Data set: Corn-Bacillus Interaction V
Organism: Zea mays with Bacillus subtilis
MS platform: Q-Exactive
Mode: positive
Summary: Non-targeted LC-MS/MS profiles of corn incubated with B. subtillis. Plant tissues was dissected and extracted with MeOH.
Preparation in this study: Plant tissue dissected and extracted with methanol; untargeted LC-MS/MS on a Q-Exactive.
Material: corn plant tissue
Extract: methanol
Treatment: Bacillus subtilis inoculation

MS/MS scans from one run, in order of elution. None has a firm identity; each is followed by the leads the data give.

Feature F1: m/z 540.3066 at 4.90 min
dominant: 104.1070 [C5H14NO+]
major: 481.2325 [C23H39NaO7P+ (loss of C3H9N)]
minor: 146.9817 [C2H5NaO4P+] 482.2359 86.0965 [C5H12N+] 540.3046 [precursor] 105.1114
trace: 335.2568
Interpretation: Ion C26H48NNaO7P+, likely [M+Na]+ of C26H48NO7P; structure open. Likely class: Glycerophospholipids. (p = 0.99)

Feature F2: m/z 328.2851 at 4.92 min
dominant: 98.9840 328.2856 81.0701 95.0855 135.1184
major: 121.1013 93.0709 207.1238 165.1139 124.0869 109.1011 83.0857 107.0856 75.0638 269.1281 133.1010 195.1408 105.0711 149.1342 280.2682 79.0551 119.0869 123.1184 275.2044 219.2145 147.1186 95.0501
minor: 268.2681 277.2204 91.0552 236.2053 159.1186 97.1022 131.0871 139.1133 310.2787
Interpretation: Best ion formula, uncertain: C19H38NO3+. This scan alone may not settle the call.

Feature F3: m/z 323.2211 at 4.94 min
dominant: 133.1012 [C10H13+] 107.0856 [C8H11+] 109.1012 [C8H13+] 273.1843 [C18H25O2+ (loss of CH6O2)] 81.0700 [C6H9+] 105.0700 [C8H9+] 291.1957 [C18H27O3+ (loss of CH4O)] 93.0698 [C7H9+] 119.0856 [C9H11+] 125.0960 [C8H13O+] 151.1121 [C10H15O+]
major: 79.0543 [C6H7+] 145.1011 [C11H13+] 135.0806 [C9H11O+] 83.0501 [C5H7O+] 123.0804 [C8H11O+] 121.1012 [C9H13+] 95.0856 [C7H11+] 91.0542 [C7H7+] 95.0491 [C6H7O+] 305.2118 [C19H29O3+ (loss of H2O)] 97.1012 [C7H13+] 159.1170 [C12H15+] 109.0648 [C7H9O+] 97.0650 [C6H9O+] 131.0856 [C10H11+] 161.0961 [C11H13O+] 123.1181 83.0857 [C6H11+] 147.0823 149.0977 171.1192 117.0712 157.1033 137.0976 133.0661
Interpretation: A weak lead: FA 18:4;O2 methyl ester, C19H30O4, [M+H]+. (p = 0.50)

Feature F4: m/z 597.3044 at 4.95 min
dominant: 337.2733 [C21H37O3+]
major: 155.0104 [C3H8O5P+] 338.2769
minor: 95.0856 [C7H11+] 81.0700 [C6H9+] 98.9842 [H4O4P+] 109.1012 [C8H13+] 93.0699 [C7H9+] 121.1011 [C9H13+] 263.2366 [C18H31O+] 107.0856 [C8H11+] 135.1169 [C10H15+] 79.0544 [C6H7+] 133.1012 [C10H13+] 83.0857 [C6H11+] 123.1169 [C9H15+] 119.0855 [C9H11+] 149.1326 [C11H17+]
trace: 447.3462 317.0626 [C9H18O10P+] 97.1013 [C7H13+] 147.1168 [C11H15+] 105.0701 [C8H9+] 245.2298
Interpretation: A weak lead: LPI 18:2, C27H49O12P, [M+H]+. (p = 0.65)

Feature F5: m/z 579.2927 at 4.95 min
dominant: 155.0104 [C3H8O5P+] 337.2736 [C21H37O3+]
major: 95.0856 [C7H11+] 98.9842 [H4O4P+] 81.0701 [C6H9+] 109.1012 [C8H13+]
minor: 263.2369 [C18H31O+] 121.0648 [C8H9O+] 338.2779 121.1012 [C9H13+] 93.0700 [C7H9+] 105.0699 [C8H9+] 135.1168 [C10H15+] 107.0867 123.1169 [C9H15+] 245.2303 133.1029 561.2705 119.0869 83.0865 [C6H11+] 149.1343 147.1184 447.3540 97.1021 [C7H13+] 109.0297 163.1501 175.1509 317.0673 [C16H13O7+] 261.2249 460.3073 161.1340
trace: 79.0545 [C6H7+] 177.1657
Interpretation: Best ion formula, uncertain: C27H48O11P+. Likely class: Glycerophospholipids. (p = 0.81)

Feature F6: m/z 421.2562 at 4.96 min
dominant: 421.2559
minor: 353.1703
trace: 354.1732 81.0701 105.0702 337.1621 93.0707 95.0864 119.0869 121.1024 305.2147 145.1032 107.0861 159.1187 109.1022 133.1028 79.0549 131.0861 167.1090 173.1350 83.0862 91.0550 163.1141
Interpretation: Best ion formula, uncertain: C24H37O6+. This scan alone may not settle the call.

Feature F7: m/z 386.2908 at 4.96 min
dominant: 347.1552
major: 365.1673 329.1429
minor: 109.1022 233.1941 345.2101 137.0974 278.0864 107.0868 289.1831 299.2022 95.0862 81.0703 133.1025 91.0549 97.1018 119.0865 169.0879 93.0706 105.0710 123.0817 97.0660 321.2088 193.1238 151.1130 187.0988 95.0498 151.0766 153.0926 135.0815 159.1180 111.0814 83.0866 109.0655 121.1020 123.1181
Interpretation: Best ion formula, uncertain: C21H40NO5+. This scan alone may not settle the call. Some main peaks are unassigned, so the spectrum may be mixed.

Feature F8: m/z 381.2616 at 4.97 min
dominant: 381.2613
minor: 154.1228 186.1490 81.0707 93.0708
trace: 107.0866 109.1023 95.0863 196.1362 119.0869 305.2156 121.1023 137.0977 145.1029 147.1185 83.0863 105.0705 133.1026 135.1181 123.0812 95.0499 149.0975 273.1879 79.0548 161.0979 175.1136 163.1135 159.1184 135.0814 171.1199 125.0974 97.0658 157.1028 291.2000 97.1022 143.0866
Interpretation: Best ion formula, uncertain: C20H38NaO5+. Another ion of the same compound would help confirm this.

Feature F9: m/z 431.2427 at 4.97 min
dominant: 119.0856 [C9H11+] 140.0682
major: 135.0805 [C9H11O+]
minor: 107.0856 [C8H11+] 81.0702 [C6H9+] 153.0549 [C8H9O3+] 120.0900 83.0500 [C5H7O+] 181.0882 133.0663 135.1184 133.1030 105.0710 95.0865 [C7H11+] 91.0550 [C7H7+] 131.0870 413.2390 109.1022 [C8H13+] 414.1960 109.0657 [C7H9O+] 93.0707 [C7H9+]
trace: 107.0503 79.0549 [C6H7+]
Interpretation: Ion C25H35O6+, likely [M+H]+ of C25H34O6; structure open. (p = 0.77)

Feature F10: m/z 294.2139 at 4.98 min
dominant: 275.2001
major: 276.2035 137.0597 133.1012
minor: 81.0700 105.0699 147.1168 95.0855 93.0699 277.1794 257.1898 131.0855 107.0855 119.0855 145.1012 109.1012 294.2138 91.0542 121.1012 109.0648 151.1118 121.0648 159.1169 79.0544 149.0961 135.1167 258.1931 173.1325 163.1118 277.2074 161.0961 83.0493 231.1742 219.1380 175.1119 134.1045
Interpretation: Best ion formula, uncertain: C18H29O3+. What was isolated is the M+1 isotope of that ion. (p = 0.72)

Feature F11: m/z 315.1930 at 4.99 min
dominant: 315.1929 [precursor] 149.0598 [C9H9O2+]
minor: 105.0335 [C7H5O+] 150.0632 182.1176
trace: 155.1067 [C9H15O2+]
Interpretation: Tentatively 2-nonoxyethyl benzoate, CCCCCCCCCOCCOC(=O)c1ccccc1 (C18H28O3, [M+Na]+). (p = 0.68).
Structure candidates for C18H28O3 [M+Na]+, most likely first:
- 2-nonoxyethyl benzoate, CCCCCCCCCOCCOC(=O)c1ccccc1, p=68%
- none of these, p=32%

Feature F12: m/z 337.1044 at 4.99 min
dominant: 337.1044 [precursor]
minor: 81.0701 [C6H9+] 95.0856 [C7H11+]
trace: 109.1012 [C8H13+] 83.0856 [C6H11+] 93.0700 [C7H9+] 97.0648 [C6H9O+] 107.0856 [C8H11+] 121.1011 [C9H13+] 123.1169 133.1014 [C10H13+] 97.1011 [C7H13+] 79.0545 [C6H7+] 105.0698 [C8H9+] 289.1791 263.2366 91.0542 [C7H7+] 119.0855 [C9H11+] 147.1171 [C11H15+] 149.1343 125.0978 135.1184 151.1136 161.1351 135.0820 109.0659 123.0818 163.1501 149.0980 245.2299 305.2155 95.0500 [C6H7O+] 133.0662 321.2129 193.1241 137.0973
Interpretation: Ion C18H18NaO5+, likely [M+Na]+ of C18H18O5; structure open. (p = 0.79)

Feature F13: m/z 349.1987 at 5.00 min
dominant: 349.1975 [precursor]
minor: 81.0700 [C6H9+] 133.1012 [C10H13+] 291.1998 109.1012 [C8H13+] 119.0856 [C9H11+] 147.1169 [C11H15+] 121.1013 [C9H13+] 93.0700 [C7H9+] 105.0700 [C8H9+] 107.0867 145.1034 95.0856 [C7H11+] 273.1832 [C16H26NaO2+ (loss of C2H4O3)] 159.1191 125.0975 131.0871 290.2162 259.2088 79.0551 [C6H7+] 91.0552 [C7H7+] 135.1182 151.1138 97.1022 [C7H13+] 308.2258 83.0864 [C6H11+] 334.3152 138.0564 97.0659 117.0703 [C9H9+]
trace: 147.0814 [C10H11O+] 138.1284 149.0615 123.1181 161.1342 241.1970
Interpretation: Best ion formula, uncertain: C18H30NaO5+. (p = 0.57)

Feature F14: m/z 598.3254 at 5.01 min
dominant: 263.2368 [C18H31O+] 245.2263 [C18H29+] 337.2734 [C21H37O3+]
major: 81.0700 [C6H9+] 95.0855 [C7H11+] 317.1787 [C16H29O4S+] 109.1012 [C8H13+] 121.1013 [C9H13+] 123.1168 [C9H15+] 133.1012 [C10H13+]
minor: 293.0540 [C7H17O10S+] 264.2400 135.1168 [C10H15+] 161.1326 [C12H17+] 107.0856 [C8H11+] 338.2771 158.9964 [C2H7O6S+] 246.2295 553.2690 [C25H45O11S+ (loss of C2H7N)] 147.1169 [C11H15+] 83.0856 [C6H11+] 175.1483 [C13H19+] 119.0855 [C9H11+] 163.1482 [C12H19+] 149.1325 [C11H17+] 97.1012 [C7H13+] 93.0700 [C7H9+] 177.0097 165.1640 [C12H21+] 79.0551 [C6H7+] 105.0699 [C8H9+] 275.0479 137.1328 [C10H17+] 335.1891 [C16H31O5S+] 447.3474 563.2897 [C27H47O10S+ (loss of H2O + NH3)]
Interpretation: A weak lead: SQMG 18:2, C27H48O11S, [M+NH4]+. (p = 0.56)

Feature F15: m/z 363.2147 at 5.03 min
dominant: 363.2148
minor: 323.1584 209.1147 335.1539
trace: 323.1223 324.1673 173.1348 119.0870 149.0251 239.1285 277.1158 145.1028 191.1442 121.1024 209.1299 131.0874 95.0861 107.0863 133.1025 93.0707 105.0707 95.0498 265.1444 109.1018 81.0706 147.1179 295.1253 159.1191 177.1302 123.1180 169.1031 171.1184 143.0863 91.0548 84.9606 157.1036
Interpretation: Best ion formula, uncertain: C19H32NaO5+. This scan alone may not settle the call.

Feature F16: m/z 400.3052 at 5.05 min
dominant: 208.1332 [C12H18NO2+] 226.1440 [C12H20NO3+] 181.1224 [C11H17O2+]
minor: 268.1545 95.0855 [C7H11+] 163.1119 [C11H15O+] 227.1505 162.1299 209.1391 119.0867 109.1024 121.1025 182.1282 133.1027 150.1300 81.0707 [C6H9+] 277.2214 291.1999 107.0866 111.0449 [C6H7O2+] 123.0813 [C8H11O+] 105.0707 [C8H9+]
trace: 125.0968 [C8H13O+]
Interpretation: Best ion formula, uncertain: C22H42NO5+. (p = 0.88)
